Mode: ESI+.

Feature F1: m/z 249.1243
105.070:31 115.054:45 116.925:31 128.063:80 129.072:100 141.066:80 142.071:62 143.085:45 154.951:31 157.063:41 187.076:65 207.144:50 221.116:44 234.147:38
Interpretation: Ion formula probably C10H21N2O3S+. This spectrum alone may not be enough to confirm it. Retention time: 2.7 min.

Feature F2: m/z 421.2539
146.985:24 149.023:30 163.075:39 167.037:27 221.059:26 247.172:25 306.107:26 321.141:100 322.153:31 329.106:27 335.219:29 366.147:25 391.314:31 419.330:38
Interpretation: Ion formula probably C20H33N6O4+. This spectrum alone may not be enough to confirm it. Retention time: 6.1 min.

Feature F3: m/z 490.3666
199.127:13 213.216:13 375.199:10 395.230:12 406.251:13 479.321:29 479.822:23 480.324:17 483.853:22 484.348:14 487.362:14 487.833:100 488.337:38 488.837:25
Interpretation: Ion formula probably C24H53NNaO7+. This ion alone may not settle the call. Some main peaks are unassigned, so the spectrum may be mixed. Retention time: 6.5 min.

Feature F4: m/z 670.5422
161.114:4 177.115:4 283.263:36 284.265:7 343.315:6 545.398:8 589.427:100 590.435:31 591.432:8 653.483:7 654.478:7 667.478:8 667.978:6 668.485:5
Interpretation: Ion formula probably C35H76NO10+. Some main peaks are unassigned, so the spectrum may be mixed. Retention time: 7.6 min.

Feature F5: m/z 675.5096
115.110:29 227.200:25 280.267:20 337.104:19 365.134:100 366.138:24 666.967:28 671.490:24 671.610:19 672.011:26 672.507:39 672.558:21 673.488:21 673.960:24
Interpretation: Ion formula probably C39H72NaO7+. This ion alone may not settle the call. Retention time: 9.3 min.

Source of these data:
Organism or sample type: Homo sapiens
Mass spectrometer: maXis
Material: skin swab
Study: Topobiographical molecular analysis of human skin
